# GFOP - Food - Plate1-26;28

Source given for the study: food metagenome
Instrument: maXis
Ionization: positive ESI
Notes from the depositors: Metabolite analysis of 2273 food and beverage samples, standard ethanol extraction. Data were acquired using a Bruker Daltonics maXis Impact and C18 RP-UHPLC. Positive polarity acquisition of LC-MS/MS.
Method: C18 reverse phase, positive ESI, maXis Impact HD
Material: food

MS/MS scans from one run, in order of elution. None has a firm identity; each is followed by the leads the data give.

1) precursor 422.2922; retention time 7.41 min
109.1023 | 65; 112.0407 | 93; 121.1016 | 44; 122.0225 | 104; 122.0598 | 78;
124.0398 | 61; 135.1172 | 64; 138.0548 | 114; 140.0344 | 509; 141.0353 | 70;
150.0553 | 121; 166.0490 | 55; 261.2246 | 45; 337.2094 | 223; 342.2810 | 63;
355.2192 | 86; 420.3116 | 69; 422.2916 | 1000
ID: Ion C24H40NO5+, likely [M+H]+ of C24H39NO5; structure open. This scan alone may not settle the call.
Peak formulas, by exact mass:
109.1023 C8H13+
112.0407 C5H6NO2+
121.1016 C9H13+
122.0225 C6H4NO2+
122.0598 C7H8NO+
124.0398 C6H6NO2+
135.1172 C10H15+
138.0548 C7H8NO2+
140.0344 C6H6NO3+
150.0553 C8H8NO2+
166.0490 C8H8NO3+
342.2810 C23H36NO+ (CH4O4 lost)
422.2916 precursor

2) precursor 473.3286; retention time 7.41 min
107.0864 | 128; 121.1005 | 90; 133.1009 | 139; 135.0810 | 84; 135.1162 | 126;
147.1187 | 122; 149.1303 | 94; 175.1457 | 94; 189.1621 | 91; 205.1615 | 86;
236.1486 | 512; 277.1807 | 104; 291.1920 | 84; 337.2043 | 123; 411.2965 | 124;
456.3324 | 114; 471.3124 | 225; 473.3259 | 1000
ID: By mass alone: 107.0864 C8H11+.

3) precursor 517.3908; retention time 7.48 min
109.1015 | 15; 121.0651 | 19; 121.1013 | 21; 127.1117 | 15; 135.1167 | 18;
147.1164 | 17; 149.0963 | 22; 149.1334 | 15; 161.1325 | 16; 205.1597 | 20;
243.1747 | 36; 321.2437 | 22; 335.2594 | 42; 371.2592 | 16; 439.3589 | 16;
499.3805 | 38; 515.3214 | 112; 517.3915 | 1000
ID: Ion C32H53O5+, likely [M+H]+ of C32H52O5; structure open. This scan alone may not settle the call.
Peak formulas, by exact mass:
109.1015 C8H13+
121.0651 C8H9O+
121.1013 C9H13+
127.1117 C8H15O+
135.1167 C10H15+
147.1164 C11H15+
149.0963 C10H13O+
149.1334 C11H17+
161.1325 C12H17+
205.1597 C14H21O+
243.1747 C17H23O+
321.2437 C20H33O3+
335.2594 C21H35O3+
371.2592 C24H35O3+
439.3589 C30H47O2+ (C2H6O3 lost)
499.3805 C32H51O4+ (H2O lost)
517.3915 precursor

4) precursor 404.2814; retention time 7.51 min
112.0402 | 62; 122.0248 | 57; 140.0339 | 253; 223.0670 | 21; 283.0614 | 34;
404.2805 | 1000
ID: Ion C21H42NO4S+, likely [M+H]+ of C21H41NO4S; structure open. This scan alone may not settle the call.
Peak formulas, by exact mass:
112.0402 C5H6NO2+
122.0248 C6H4NO2+
140.0339 C6H6NO3+
404.2805 precursor
Ranked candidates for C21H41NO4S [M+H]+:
0.12 2-(hexadecanoylamino)-4-methylsulfinylbutanoic acid, CCCCCCCCCCCCCCCC(=O)NC(CCS(C)=O)C(=O)O (in silico)
0.88 other

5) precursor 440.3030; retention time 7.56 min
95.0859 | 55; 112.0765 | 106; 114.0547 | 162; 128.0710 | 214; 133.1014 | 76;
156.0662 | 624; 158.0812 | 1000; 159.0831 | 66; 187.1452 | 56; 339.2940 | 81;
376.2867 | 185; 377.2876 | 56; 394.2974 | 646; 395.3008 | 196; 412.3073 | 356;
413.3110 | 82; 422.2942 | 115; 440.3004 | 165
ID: Tentative composition C24H42NO6+.
Peak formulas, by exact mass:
95.0859 C7H11+
112.0765 C6H10NO+
114.0547 C5H8NO2+
128.0710 C6H10NO2+
133.1014 C10H13+
156.0662 C7H10NO3+
158.0812 C7H12NO3+
376.2867 C23H38NO3+ (CH2O2 + H2O lost)
394.2974 C23H40NO4+ (CH2O2 lost)
412.3073 C23H42NO5+ (CO lost)
422.2942 C24H40NO5+ (H2O lost)
440.3004 precursor

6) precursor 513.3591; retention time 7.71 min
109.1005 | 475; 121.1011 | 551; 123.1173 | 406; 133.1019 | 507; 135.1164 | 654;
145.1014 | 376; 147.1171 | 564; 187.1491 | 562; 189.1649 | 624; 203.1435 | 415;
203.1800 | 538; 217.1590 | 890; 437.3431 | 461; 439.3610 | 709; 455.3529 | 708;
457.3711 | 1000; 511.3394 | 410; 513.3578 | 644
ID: Tentative composition C32H49O5+.
Peak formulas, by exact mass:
109.1005 C8H13+
121.1011 C9H13+
123.1173 C9H15+
133.1019 C10H13+
135.1164 C10H15+
145.1014 C11H13+
147.1171 C11H15+
187.1491 C14H19+
189.1649 C14H21+
203.1435 C14H19O+
203.1800 C15H23+
217.1590 C15H21O+
437.3431 C30H45O2+ (C2H4O3 lost)
439.3610 C30H47O2+ (C2H2O3 lost)
455.3529 C30H47O3+ (C2H2O2 lost)
457.3711 C30H49O3+ (C2O2 lost)
513.3578 precursor

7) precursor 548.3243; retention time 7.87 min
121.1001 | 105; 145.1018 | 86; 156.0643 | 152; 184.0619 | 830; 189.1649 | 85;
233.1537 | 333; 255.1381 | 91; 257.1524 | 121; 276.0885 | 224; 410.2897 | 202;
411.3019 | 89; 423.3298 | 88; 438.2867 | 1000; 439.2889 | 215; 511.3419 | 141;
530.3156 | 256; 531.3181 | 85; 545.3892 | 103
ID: Precursor loses H2O to 530.3156. Ranked ion formulas (unconfirmed): C30H46NO8+, score 0.58; C27H50NO8S+, score 0.37. Top candidate: [M+H]+ of C30H45NO8. Under C30H46NO8+: peaks explained: 530.3156 C30H44NO7+, 438.2867 C24H40NO6+, 423.3298 C29H43O2+, 410.2897 C23H40NO5+, 276.0885 C14H14NO5+, 257.1524 C17H21O2+, 255.1381 C17H19O2+, 233.1537 C15H21O2+, 189.1649 C14H21+, 184.0619 C8H10NO4+, 156.0643 C7H10NO3+, 145.1018 C11H13+, 121.1001 C9H13+.

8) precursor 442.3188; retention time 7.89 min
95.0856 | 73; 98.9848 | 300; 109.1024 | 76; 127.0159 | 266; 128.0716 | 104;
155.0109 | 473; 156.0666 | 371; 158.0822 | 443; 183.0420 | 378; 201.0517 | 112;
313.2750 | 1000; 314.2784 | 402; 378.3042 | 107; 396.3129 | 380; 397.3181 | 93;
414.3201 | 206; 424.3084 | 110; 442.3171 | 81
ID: Tentative composition C24H44NO6+.
Peak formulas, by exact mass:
95.0856 C7H11+
109.1024 C8H13+
128.0716 C6H10NO2+
156.0666 C7H10NO3+
158.0822 C7H12NO3+
313.2750 C19H37O3+
378.3042 C23H40NO3+ (CH2O2 + H2O lost)
396.3129 C23H42NO4+ (CH2O2 lost)
414.3201 C23H44NO5+ (CO lost)
424.3084 C24H42NO5+ (H2O lost)
442.3171 precursor

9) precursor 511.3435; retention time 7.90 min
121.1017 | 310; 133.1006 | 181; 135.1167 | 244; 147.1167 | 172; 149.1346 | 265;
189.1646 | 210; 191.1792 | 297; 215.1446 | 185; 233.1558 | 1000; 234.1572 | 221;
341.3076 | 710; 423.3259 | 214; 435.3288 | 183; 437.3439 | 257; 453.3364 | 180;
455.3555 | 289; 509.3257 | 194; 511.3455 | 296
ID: Tentative composition C32H47O5+. This spectrum alone may not be enough to confirm it.
Peak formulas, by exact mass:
121.1017 C9H13+
133.1006 C10H13+
135.1167 C10H15+
147.1167 C11H15+
189.1646 C14H21+
191.1792 C14H23+
215.1446 C15H19O+
233.1558 C15H21O2+
341.3076 C21H41O3+
423.3259 C29H43O2+ (C3H4O3 lost)
435.3288 C30H43O2+ (C2H4O3 lost)
437.3439 C30H45O2+ (C2H2O3 lost)
453.3364 C30H45O3+ (C2H2O2 lost)
455.3555 C30H47O3+ (C2O2 lost)
511.3455 precursor

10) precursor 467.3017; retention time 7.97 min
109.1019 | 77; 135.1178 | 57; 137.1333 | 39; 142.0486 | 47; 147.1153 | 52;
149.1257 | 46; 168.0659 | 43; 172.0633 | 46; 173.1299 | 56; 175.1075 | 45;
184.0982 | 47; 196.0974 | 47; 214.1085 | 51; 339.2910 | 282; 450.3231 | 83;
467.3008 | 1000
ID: By mass alone: 137.1333 C10H17+, 135.1178 C10H15+, 109.1019 C8H13+.

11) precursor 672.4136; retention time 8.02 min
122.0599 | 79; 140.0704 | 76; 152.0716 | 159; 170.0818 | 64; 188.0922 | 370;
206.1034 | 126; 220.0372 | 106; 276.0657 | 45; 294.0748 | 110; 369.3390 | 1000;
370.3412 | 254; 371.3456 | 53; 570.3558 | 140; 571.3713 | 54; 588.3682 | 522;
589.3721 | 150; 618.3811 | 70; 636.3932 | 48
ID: Tentatively the lipid PC 25:1;O (C33H64NO9P, [M+Na]+). This scan alone may not settle the call.
Peak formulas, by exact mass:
122.0599 C7H8NO+
140.0704 C7H10NO2+
152.0716 C8H10NO2+
170.0818 C8H12NO3+
188.0922 C8H14NO4+
206.1034 C8H16NO5+
369.3390 C23H45O3+

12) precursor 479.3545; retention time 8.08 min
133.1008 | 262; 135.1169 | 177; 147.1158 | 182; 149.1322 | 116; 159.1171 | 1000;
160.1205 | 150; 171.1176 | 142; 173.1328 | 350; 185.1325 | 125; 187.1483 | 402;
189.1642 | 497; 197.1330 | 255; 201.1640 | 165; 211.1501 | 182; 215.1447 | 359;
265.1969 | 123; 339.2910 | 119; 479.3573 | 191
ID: Tentative composition C32H47O3+.
Peak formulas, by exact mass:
133.1008 C10H13+
135.1169 C10H15+
147.1158 C11H15+
149.1322 C11H17+
159.1171 C12H15+
171.1176 C13H15+
173.1328 C13H17+
185.1325 C14H17+
187.1483 C14H19+
189.1642 C14H21+
197.1330 C15H17+
201.1640 C15H21+
211.1501 C16H19+
215.1447 C15H19O+
265.1969 C20H25+
339.2910 C21H39O3+
479.3573 precursor

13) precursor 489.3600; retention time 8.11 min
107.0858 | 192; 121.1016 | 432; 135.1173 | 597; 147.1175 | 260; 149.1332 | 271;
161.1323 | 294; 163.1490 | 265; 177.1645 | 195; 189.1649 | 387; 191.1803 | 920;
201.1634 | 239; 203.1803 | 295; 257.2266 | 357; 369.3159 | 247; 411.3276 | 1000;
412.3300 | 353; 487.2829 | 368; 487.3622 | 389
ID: Tentative composition C30H49O5+.
Peak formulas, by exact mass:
107.0858 C8H11+
121.1016 C9H13+
135.1173 C10H15+
147.1175 C11H15+
149.1332 C11H17+
161.1323 C12H17+
163.1490 C12H19+
177.1645 C13H21+
189.1649 C14H21+
191.1803 C14H23+
201.1634 C15H21+
203.1803 C15H23+
257.2266 C19H29+
369.3159 C26H41O+
411.3276 C28H43O2+ (C2H6O3 lost)

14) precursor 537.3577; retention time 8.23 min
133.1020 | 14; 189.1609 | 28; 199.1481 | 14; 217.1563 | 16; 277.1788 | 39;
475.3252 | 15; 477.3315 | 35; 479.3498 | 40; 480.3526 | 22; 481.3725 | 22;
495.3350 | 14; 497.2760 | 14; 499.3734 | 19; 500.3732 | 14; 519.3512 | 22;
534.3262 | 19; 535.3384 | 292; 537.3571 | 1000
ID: Tentative composition C32H50NaO5+. This scan alone may not settle the call.

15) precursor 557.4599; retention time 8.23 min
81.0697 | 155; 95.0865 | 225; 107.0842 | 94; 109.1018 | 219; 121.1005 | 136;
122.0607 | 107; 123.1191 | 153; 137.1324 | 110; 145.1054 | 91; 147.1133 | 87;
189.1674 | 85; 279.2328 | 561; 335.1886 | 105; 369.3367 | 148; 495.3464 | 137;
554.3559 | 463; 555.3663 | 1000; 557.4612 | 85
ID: Tentative composition C36H61O4+. This scan alone may not settle the call.

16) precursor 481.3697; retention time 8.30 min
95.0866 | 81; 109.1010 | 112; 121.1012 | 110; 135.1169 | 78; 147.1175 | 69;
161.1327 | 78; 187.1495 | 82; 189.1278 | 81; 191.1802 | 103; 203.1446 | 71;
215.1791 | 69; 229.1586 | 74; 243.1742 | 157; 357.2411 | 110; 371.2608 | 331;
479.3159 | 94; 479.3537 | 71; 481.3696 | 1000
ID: By mass alone: 147.1175 C11H15+, 95.0866 C7H11+. Ranked ion formulas (unconfirmed): C32H49O3+, score 0.34.

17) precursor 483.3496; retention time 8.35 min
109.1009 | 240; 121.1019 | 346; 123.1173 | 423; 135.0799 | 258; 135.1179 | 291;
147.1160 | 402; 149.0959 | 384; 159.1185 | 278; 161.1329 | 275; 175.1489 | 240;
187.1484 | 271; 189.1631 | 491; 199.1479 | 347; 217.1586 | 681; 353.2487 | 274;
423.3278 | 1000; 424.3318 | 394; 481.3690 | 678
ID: Tentative composition C31H47O4+.
Peak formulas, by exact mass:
109.1009 C8H13+
121.1019 C9H13+
123.1173 C9H15+
135.0799 C9H11O+
135.1179 C10H15+
147.1160 C11H15+
149.0959 C10H13O+
159.1185 C12H15+
161.1329 C12H17+
175.1489 C13H19+
187.1484 C14H19+
189.1631 C14H21+
199.1479 C15H19+
217.1586 C15H21O+
353.2487 C24H33O2+
423.3278 C29H43O2+ (C2H4O2 lost)

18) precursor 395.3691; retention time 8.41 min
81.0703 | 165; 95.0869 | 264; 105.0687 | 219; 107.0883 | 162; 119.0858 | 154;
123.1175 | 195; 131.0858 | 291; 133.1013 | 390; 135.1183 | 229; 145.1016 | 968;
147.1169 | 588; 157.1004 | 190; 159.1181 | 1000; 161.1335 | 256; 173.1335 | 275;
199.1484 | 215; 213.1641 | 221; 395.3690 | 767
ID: Tentative composition C29H47+.
Peak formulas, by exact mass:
81.0703 C6H9+
95.0869 C7H11+
105.0687 C8H9+
119.0858 C9H11+
123.1175 C9H15+
131.0858 C10H11+
133.1013 C10H13+
135.1183 C10H15+
145.1016 C11H13+
147.1169 C11H15+
157.1004 C12H13+
159.1181 C12H15+
161.1335 C12H17+
173.1335 C13H17+
199.1484 C15H19+
213.1641 C16H21+
395.3690 precursor
Ranked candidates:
0.19 Ikshusterol, CCC(CCC(C)C1CCC2C3C(O)C=C4CC(O)CCC4(C)C3CCC12C)C(C)C as [M+H-2H2O]+
0.04 Stigmast-4-ene-3,6-diol, CCC(CCC(C)C1CCC2C3CC(O)C4=CC(O)CCC4(C)C3CCC12C)C(C)C as [M+H-2H2O]+
0.04 CCC(CCC(C)C1CCC2C3C=CC4=CC=CCC4(C)C3CCC12C)C(C)C as [M+H]+
0.73 other

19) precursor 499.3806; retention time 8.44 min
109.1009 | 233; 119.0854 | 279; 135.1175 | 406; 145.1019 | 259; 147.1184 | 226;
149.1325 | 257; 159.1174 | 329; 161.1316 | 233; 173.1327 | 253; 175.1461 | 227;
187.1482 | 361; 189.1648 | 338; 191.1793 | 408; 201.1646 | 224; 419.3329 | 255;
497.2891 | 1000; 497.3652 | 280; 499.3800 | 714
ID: Ion formula C32H51O4+; adduct and structure open.
Peak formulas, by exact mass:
109.1009 C8H13+
119.0854 C9H11+
135.1175 C10H15+
145.1019 C11H13+
147.1184 C11H15+
149.1325 C11H17+
159.1174 C12H15+
161.1316 C12H17+
173.1327 C13H17+
187.1482 C14H19+
189.1648 C14H21+
191.1793 C14H23+
201.1646 C15H21+
419.3329 C30H43O+ (C2H8O3 lost)
499.3800 precursor

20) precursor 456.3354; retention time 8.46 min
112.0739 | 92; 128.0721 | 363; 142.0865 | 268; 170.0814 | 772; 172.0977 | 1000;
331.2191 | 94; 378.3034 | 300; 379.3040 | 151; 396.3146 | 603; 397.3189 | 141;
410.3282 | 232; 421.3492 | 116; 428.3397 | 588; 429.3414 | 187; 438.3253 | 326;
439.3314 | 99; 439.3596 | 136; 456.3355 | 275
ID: Precursor loses H2O to 438.3253, CO to 428.3397, CH2O2 to 410.3282, C2H4O2 to 396.3146. Ranked ion formulas (unconfirmed): C25H46NO6+, score 0.67. Top candidate: [M+H]+ of C25H45NO6. Under C25H46NO6+: fragment formulas: 438.3253 C25H44NO5+, 428.3397 C24H46NO5+, 410.3282 C24H44NO4+, 396.3146 C23H42NO4+, 379.3040 C20H43O6+, 378.3034 C23H40NO3+, 172.0977 C8H14NO3+, 170.0814 C8H12NO3+, 142.0865 C7H12NO2+, 128.0721 C6H10NO2+, 112.0739 C6H10NO+.

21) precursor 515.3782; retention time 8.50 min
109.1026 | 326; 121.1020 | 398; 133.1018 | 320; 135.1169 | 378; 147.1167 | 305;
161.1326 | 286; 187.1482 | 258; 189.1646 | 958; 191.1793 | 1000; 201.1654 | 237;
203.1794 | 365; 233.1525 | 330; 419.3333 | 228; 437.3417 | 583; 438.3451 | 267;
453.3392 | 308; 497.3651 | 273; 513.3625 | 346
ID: Tentative composition C32H51O5+.
Peak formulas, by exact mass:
109.1026 C8H13+
121.1020 C9H13+
133.1018 C10H13+
135.1169 C10H15+
147.1167 C11H15+
161.1326 C12H17+
187.1482 C14H19+
189.1646 C14H21+
191.1793 C14H23+
201.1654 C15H21+
203.1794 C15H23+
233.1525 C15H21O2+
419.3333 C30H43O+ (C2H8O4 lost)
437.3417 C30H45O2+ (C2H6O3 lost)
453.3392 C30H45O3+ (C2H6O2 lost)
497.3651 C32H49O4+ (H2O lost)

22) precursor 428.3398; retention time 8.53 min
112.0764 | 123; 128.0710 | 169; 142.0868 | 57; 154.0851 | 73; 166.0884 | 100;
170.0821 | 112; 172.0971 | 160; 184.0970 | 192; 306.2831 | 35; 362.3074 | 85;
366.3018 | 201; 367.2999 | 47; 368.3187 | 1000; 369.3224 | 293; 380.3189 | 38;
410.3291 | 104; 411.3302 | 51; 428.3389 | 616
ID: Tentative composition C24H46NO5+.
Peak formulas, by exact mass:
112.0764 C6H10NO+
128.0710 C6H10NO2+
142.0868 C7H12NO2+
154.0851 C8H12NO2+
170.0821 C8H12NO3+
172.0971 C8H14NO3+
184.0970 C9H14NO3+
362.3074 C23H40NO2+ (CH6O3 lost)
366.3018 C22H40NO3+ (C2H6O2 lost)
368.3187 C22H42NO3+ (C2H4O2 lost)
410.3291 C24H44NO4+ (H2O lost)
428.3389 precursor
Ranked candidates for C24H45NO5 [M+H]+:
0.14 [(2S,3R)-2-acetamido-3-acetyloxyoctadecyl] acetate, CCCCCCCCCCCCCCCC(OC(C)=O)C(COC(C)=O)NC(C)=O
0.04 acetyl 3-hydroxy-4-(octadecylamino)-4-oxobutanoate, CCCCCCCCCCCCCCCCCCNC(=O)C(O)CC(=O)OC(C)=O
0.82 other

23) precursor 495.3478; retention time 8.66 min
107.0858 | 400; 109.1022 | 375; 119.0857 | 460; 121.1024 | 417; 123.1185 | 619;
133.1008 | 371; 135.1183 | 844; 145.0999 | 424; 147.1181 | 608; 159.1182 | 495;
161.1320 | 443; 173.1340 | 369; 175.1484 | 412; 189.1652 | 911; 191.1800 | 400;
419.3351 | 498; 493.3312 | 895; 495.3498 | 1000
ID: By mass alone: 135.1183 C10H15+, 123.1185 C9H15+, 121.1024 C9H13+, 109.1022 C8H13+. Ranked ion formulas (unconfirmed): C32H47O4+, score 0.44. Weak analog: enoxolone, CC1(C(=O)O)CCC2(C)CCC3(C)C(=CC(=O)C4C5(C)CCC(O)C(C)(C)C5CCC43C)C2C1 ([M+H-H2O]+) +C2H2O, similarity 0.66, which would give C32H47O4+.

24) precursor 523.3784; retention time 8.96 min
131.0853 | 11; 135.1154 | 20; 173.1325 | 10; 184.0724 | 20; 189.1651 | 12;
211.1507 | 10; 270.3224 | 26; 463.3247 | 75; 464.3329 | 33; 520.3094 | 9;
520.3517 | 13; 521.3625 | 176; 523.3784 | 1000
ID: Ion formula C32H52NaO4+; adduct and structure open. This ion alone may not settle the call.

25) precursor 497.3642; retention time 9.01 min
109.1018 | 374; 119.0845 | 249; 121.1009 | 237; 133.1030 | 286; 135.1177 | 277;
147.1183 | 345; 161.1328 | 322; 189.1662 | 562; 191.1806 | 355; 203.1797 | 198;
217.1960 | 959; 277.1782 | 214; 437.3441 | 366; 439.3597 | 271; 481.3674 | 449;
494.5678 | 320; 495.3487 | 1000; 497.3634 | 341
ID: Tentative composition C32H49O4+.
Peak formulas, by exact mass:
109.1018 C8H13+
119.0845 C9H11+
121.1009 C9H13+
133.1030 C10H13+
135.1177 C10H15+
147.1183 C11H15+
161.1328 C12H17+
191.1806 C14H23+
203.1797 C15H23+
217.1960 C16H25+
277.1782 C17H25O3+
437.3441 C30H45O2+ (C2H4O2 lost)
439.3597 C30H47O2+ (C2H2O2 lost)
497.3634 precursor
Ranked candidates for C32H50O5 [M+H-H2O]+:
0.23 3-O-acetyl-11-hydroxy-beta-boswellic acid, CC(=O)OC1CCC2(C)C(CCC3(C)C2C(O)C=C2C4C(C)C(C)CCC4(C)CCC23C)C1(C)C(=O)O
0.77 other
